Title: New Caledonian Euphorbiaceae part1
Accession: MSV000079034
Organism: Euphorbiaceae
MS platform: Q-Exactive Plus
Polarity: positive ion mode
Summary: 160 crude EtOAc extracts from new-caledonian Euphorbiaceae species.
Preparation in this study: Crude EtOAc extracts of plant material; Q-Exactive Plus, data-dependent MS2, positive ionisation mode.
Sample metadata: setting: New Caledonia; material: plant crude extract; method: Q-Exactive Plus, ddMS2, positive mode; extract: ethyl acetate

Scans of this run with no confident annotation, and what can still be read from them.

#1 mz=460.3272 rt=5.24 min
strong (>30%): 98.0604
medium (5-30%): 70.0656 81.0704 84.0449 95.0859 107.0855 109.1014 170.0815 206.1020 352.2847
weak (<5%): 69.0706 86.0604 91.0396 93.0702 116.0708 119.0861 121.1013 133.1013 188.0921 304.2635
Low-mass fragments fit 109.1014 C8H13+, 107.0855 C8H11+, 98.0604 C5H8NO+, 95.0859 C7H11+, 84.0449 C4H6NO+, 81.0704 C6H9+, 70.0656 C4H8N+.

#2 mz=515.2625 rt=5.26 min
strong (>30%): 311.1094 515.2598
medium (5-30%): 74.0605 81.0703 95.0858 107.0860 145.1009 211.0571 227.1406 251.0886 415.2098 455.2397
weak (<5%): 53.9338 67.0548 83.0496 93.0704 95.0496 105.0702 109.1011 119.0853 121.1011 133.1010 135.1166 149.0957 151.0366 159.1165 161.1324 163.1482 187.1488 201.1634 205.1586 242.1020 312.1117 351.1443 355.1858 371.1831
Low-mass fragments fit 163.1482 C12H19+, 161.1324 C12H17+, 159.1165 C12H15+, 145.1009 C11H13+, 119.0853 C9H11+, 109.1011 C8H13+, 107.0860 C8H11+, 105.0702 C8H9+, 95.0858 C7H11+, 95.0496 C6H7O+, 93.0704 C7H9+, 83.0496 C5H7O+, 81.0703 C6H9+, 74.0605 C3H8NO+, 67.0548 C5H7+.

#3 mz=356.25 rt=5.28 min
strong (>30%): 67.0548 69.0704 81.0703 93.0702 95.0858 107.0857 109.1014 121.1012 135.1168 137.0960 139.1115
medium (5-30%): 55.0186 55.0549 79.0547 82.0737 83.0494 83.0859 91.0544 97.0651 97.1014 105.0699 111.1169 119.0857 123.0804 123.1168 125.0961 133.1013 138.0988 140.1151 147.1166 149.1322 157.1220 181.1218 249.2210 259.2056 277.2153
Low-mass fragments fit 149.1322 C11H17+, 119.0857 C9H11+, 111.1169 C8H15+, 109.1014 C8H13+, 107.0857 C8H11+, 105.0699 C8H9+, 97.1014 C7H13+, 97.0651 C6H9O+, 95.0858 C7H11+, 93.0702 C7H9+, 91.0544 C7H7+, 83.0859 C6H11+, 83.0494 C5H7O+, 81.0703 C6H9+, 79.0547 C6H7+, 69.0704 C5H9+, 67.0548 C5H7+, 55.0549 C4H7+, 55.0186 C3H3O+. Commonly read as 91.0544 (benzyl or tropylium), though other structures fit.

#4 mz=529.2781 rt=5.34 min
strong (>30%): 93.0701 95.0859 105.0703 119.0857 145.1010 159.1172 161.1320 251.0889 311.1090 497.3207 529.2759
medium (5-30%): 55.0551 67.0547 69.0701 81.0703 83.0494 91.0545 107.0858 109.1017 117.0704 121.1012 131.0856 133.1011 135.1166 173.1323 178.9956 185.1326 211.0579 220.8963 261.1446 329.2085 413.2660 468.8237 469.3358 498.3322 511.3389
Low-mass fragments fit 173.1323 C13H17+, 161.1320 C12H17+, 159.1172 C12H15+, 145.1010 C11H13+, 131.0856 C10H11+, 119.0857 C9H11+, 117.0704 C9H9+, 109.1017 C8H13+, 107.0858 C8H11+, 105.0703 C8H9+, 95.0859 C7H11+, 93.0701 C7H9+, 91.0545 C7H7+, 83.0494 C5H7O+, 81.0703 C6H9+, 69.0701 C5H9+, 67.0547 C5H7+, 55.0551 C4H7+. Commonly read as 91.0545 (benzyl or tropylium), though other structures fit.

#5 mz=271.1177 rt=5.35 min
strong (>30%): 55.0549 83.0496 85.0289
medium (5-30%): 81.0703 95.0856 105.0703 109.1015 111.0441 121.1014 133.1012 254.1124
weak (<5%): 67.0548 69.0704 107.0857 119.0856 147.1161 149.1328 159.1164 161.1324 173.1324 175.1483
Low-mass fragments fit 109.1015 C8H13+, 105.0703 C8H9+, 95.0856 C7H11+, 85.0289 C4H5O2+, 83.0496 C5H7O+, 81.0703 C6H9+, 55.0549 C4H7+.

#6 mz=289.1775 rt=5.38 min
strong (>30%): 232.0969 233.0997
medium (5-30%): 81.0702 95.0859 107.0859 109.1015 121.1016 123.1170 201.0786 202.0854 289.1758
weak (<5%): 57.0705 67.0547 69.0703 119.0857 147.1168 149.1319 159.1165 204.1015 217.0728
Low-mass fragments fit 109.1015 C8H13+, 107.0859 C8H11+, 95.0859 C7H11+, 81.0702 C6H9+.

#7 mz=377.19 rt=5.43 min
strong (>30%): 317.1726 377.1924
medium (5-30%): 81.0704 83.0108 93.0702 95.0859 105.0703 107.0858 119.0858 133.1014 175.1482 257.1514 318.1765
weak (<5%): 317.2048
Low-mass fragments fit 119.0858 C9H11+, 107.0858 C8H11+, 105.0703 C8H9+, 95.0859 C7H11+, 93.0702 C7H9+, 81.0704 C6H9+.

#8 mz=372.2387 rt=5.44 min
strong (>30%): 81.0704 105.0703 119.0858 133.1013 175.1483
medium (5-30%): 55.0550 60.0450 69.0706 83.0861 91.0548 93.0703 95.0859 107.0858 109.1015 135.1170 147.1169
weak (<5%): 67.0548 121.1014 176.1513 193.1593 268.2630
Low-mass fragments fit 119.0858 C9H11+, 109.1015 C8H13+, 107.0858 C8H11+, 105.0703 C8H9+, 95.0859 C7H11+, 93.0703 C7H9+, 91.0548 C7H7+, 83.0861 C6H11+, 81.0704 C6H9+, 69.0706 C5H9+, 60.0450 C2H6NO+, 55.0550 C4H7+.

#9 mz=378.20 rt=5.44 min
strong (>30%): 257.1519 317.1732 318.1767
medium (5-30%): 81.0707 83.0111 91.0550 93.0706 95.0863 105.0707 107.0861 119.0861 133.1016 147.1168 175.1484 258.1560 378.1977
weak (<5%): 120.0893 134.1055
Low-mass fragments fit 119.0861 C9H11+, 107.0861 C8H11+, 105.0707 C8H9+, 95.0863 C7H11+, 93.0706 C7H9+, 91.0550 C7H7+, 81.0707 C6H9+.

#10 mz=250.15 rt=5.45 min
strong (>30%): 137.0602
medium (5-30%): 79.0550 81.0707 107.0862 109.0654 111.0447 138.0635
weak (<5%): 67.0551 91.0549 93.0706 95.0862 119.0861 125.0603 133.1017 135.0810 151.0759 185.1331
Not annotated.

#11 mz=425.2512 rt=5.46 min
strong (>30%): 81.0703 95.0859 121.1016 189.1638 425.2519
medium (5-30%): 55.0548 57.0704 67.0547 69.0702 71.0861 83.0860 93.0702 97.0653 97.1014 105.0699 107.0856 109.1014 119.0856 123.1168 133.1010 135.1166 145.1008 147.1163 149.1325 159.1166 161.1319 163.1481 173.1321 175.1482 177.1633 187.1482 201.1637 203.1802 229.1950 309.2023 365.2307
Low-mass fragments fit 173.1321 C13H17+, 163.1481 C12H19+, 161.1319 C12H17+, 159.1166 C12H15+, 149.1325 C11H17+, 145.1008 C11H13+, 119.0856 C9H11+, 109.1014 C8H13+, 107.0856 C8H11+, 105.0699 C8H9+, 97.1014 C7H13+, 97.0653 C6H9O+, 95.0859 C7H11+, 93.0702 C7H9+, 83.0860 C6H11+, 81.0703 C6H9+, 71.0861 C5H11+, 69.0702 C5H9+, 67.0547 C5H7+, 57.0704 C4H9+, 55.0548 C4H7+.

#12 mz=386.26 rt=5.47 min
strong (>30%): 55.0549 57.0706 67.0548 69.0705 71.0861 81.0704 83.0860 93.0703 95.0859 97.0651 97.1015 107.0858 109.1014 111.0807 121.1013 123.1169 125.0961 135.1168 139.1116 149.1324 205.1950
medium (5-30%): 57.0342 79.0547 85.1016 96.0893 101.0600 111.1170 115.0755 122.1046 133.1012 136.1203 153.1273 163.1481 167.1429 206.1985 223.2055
Low-mass fragments fit 163.1481 C12H19+, 149.1324 C11H17+, 111.1170 C8H15+, 111.0807 C7H11O+, 109.1014 C8H13+, 107.0858 C8H11+, 101.0600 C5H9O2+, 97.1015 C7H13+, 97.0651 C6H9O+, 95.0859 C7H11+, 93.0703 C7H9+, 85.1016 C6H13+, 83.0860 C6H11+, 81.0704 C6H9+, 79.0547 C6H7+, 71.0861 C5H11+, 69.0705 C5H9+, 67.0548 C5H7+, 57.0706 C4H9+, 57.0342 C3H5O+, 55.0549 C4H7+.

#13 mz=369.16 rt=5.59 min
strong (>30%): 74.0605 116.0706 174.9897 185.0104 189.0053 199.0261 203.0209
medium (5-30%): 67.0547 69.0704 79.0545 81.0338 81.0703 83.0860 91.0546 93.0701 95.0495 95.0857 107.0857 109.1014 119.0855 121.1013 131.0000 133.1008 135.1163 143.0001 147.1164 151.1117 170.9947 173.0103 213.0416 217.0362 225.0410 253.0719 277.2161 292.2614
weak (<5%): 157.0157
Low-mass fragments fit 119.0855 C9H11+, 116.0706 C5H10NO2+, 109.1014 C8H13+, 107.0857 C8H11+, 95.0857 C7H11+, 95.0495 C6H7O+, 93.0701 C7H9+, 91.0546 C7H7+, 83.0860 C6H11+, 81.0703 C6H9+, 81.0338 C5H5O+, 79.0545 C6H7+, 74.0605 C3H8NO+, 69.0704 C5H9+, 67.0547 C5H7+.

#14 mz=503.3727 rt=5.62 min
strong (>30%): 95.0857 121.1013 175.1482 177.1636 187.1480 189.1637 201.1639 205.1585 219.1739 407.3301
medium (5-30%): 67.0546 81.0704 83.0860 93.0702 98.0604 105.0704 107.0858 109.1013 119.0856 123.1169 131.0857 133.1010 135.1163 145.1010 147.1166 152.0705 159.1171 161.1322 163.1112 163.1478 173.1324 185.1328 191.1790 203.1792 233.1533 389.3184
Low-mass fragments fit 173.1324 C13H17+, 163.1478 C12H19+, 161.1322 C12H17+, 159.1171 C12H15+, 145.1010 C11H13+, 131.0857 C10H11+, 119.0856 C9H11+, 109.1013 C8H13+, 107.0858 C8H11+, 105.0704 C8H9+, 98.0604 C5H8NO+, 95.0857 C7H11+, 93.0702 C7H9+, 83.0860 C6H11+, 81.0704 C6H9+, 67.0546 C5H7+.

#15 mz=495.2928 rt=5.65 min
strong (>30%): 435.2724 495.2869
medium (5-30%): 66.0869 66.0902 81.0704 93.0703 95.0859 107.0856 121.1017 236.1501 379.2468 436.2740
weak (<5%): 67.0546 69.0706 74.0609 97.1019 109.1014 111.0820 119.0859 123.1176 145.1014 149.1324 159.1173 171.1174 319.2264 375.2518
Low-mass fragments fit 107.0856 C8H11+, 95.0859 C7H11+, 93.0703 C7H9+, 81.0704 C6H9+.

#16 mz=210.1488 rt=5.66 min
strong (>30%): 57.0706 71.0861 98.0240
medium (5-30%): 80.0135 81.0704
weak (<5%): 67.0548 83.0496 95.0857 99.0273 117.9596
Low-mass fragments fit 98.0240 C4H4NO2+, 81.0704 C6H9+, 80.0135 C4H2NO+, 71.0861 C5H11+, 57.0706 C4H9+.
